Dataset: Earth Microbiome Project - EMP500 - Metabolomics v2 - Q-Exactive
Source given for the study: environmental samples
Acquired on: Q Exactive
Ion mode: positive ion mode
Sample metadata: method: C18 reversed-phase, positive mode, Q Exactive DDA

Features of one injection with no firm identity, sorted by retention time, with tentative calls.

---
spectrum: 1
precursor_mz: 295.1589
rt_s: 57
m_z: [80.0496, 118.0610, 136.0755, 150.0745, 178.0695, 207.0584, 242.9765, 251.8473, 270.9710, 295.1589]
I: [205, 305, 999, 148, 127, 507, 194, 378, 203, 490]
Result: By mass alone: 136.0755 C8H10NO+, 80.0496 C5H6N+. Commonly read as 136.0755 (tyrosine immonium), though other structures fit. Formula: undetermined. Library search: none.

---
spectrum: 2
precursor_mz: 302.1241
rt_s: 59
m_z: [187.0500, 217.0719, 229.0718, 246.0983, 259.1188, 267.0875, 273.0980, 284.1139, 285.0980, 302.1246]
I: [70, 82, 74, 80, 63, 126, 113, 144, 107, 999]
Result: Likely formula C14H15N5O3 ([M+H]+, ion C14H16N5O3+).
Assigned peaks: 302.1246 = C14H16N5O3+ precursor; 285.0980 = C14H13N4O3+ (loss of NH3); 284.1139 = C14H14N5O2+ (loss of H2O); 273.0980 = C13H13N4O3+ (loss of CH3N); 267.0875 = C14H11N4O2+ (loss of H2O + NH3); 259.1188 = C13H15N4O2+ (loss of HNCO); 246.0983 = C11H12N5O2+ (loss of C3H4O); 229.0718 = C11H9N4O2+ (loss of C3H7NO); 217.0719 = C10H9N4O2+ (loss of C4H7NO); 187.0500 = C10H7N2O2+ (loss of C4H9N3O)

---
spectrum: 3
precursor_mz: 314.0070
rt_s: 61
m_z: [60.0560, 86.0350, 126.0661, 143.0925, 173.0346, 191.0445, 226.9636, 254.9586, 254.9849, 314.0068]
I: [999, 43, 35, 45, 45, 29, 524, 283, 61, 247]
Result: Ranked ion formulas (unconfirmed): C10H8N3O7S+ (75% of fragment height). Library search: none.

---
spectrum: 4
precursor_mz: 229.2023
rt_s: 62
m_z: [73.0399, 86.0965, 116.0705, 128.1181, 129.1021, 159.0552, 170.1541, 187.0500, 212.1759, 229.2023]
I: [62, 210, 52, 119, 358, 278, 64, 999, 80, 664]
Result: Ion formula C11H25N4O+; adduct and structure open. A better scan would help confirm this.

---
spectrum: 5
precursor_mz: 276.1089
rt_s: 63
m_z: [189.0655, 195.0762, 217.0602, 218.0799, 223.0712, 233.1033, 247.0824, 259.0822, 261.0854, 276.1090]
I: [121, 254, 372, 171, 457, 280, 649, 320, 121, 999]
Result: Likely formula C12H13N5O3 ([M+H]+, ion C12H14N5O3+).
Assigned peaks: 276.1090 = C12H14N5O3+ precursor; 261.0854 = C11H11N5O3+•; 259.0822 = C12H11N4O3+ (loss of NH3); 247.0824 = C11H11N4O3+ (loss of CH3N); 233.1033 = C11H13N4O2+ (loss of HNCO); 218.0799 = C10H10N4O2+•; 217.0602 = C11H9N2O3+ (loss of CH5N3); 195.0762 = C9H11N2O3+ (loss of C3H3N3); 189.0655 = C10H9N2O2+ (loss of C2H5N3O)

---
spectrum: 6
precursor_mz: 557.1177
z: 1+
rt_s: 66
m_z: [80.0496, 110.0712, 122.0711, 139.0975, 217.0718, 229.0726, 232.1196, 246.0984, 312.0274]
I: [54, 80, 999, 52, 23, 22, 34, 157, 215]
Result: By mass alone: 139.0975 C6H11N4+, 122.0711 C6H8N3+, 110.0712 C5H8N3+, 80.0496 C5H6N+. Formula: undetermined. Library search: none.

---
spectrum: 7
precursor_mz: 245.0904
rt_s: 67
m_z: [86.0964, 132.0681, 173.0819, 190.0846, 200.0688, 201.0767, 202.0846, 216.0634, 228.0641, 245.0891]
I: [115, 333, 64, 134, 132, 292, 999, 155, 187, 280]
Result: Losses from the precursor: NH3 to 228.0641, HNCO to 202.0846, CH3NO to 200.0688. By mass alone: 173.0819 C9H9N4+, 86.0964 C5H12N+. Formula: undetermined. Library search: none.

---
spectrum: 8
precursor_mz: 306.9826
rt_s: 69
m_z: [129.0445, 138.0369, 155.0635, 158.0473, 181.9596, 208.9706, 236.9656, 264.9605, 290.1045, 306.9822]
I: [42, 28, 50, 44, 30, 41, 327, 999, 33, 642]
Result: Ion formula probably C11H8BrN4O2+. Another ion of the same compound would help confirm this.
Assigned peaks: 306.9822 = C11H8BrN4O2+ precursor; 264.9605 = C10H6BrN2O2+ (loss of CH2N2); 236.9656 = C9H6BrN2O+ (loss of C2H2N2O); 208.9706 = C8H6BrN2+ (loss of C3H2N2O2); 129.0445 = C8H5N2+ (loss of C3H3BrN2O2)
